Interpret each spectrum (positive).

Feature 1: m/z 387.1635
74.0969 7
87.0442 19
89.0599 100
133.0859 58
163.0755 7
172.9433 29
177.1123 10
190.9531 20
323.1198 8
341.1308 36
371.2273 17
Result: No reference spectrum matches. No formula scored well. Fragments with one fitting formula: 89.0599 C4H9O2+, 87.0442 C4H7O2+, 74.0969 C4H12N+. Possible markers: 89.0599 (polyethylene glycol unit). RT = 235 s

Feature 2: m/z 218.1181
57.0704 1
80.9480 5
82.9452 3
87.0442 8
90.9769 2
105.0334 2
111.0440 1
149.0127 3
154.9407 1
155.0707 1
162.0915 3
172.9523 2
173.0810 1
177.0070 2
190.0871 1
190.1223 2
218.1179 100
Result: Ion formula probably C13H16NO2+. The call may need more than this one scan. RT = 230 s

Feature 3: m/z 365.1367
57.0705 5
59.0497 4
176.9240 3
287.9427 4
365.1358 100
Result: Main product ions: 59.0497 C3H7O+, 57.0705 C4H9+. Ion formula probably C20H22NaO5+. RT = 233 s

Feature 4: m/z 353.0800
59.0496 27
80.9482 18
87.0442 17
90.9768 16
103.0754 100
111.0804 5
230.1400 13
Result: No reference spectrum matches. Ranked ion formulas (unconfirmed): C23H13O4+ (score 0.35, explains 58%); C17H19Cl2N2O2+ (score 0.10, explains 68%). Fragments with one fitting formula: 87.0442 C4H7O2+, 59.0496 C3H7O+. RT = 231 s

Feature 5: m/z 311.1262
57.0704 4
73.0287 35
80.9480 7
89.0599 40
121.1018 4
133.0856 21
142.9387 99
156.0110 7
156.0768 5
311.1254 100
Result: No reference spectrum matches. No formula scored well. Fragments with one fitting formula: 89.0599 C4H9O2+, 73.0287 C3H5O2+. Possible markers: 89.0599 (polyethylene glycol unit). RT = 234 s

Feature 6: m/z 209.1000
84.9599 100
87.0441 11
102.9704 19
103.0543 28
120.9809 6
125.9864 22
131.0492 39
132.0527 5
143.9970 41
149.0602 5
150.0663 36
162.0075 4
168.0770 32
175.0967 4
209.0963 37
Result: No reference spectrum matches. No formula scored well. Fragments with one fitting formula: 103.0543 C8H7+. RT = 236 s

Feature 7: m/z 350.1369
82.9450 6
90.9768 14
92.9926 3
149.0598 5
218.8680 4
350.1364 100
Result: Ion formula probably C19H21NNaO4+. This scan alone may not settle the call. RT = 233 s

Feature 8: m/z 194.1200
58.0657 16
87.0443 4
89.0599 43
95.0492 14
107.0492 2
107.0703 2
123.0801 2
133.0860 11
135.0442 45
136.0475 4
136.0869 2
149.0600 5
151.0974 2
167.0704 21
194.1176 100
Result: Likely formula C11H15NO2 ([M+H]+, ion C11H16NO2+). RT = 232 s

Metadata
Species: Homo sapiens
MS platform: Q Exactive
Sample: extract: ethanol-water (9:1); method: C18 reverse phase, positive ESI, Q Exactive; run type: standard
MassIVE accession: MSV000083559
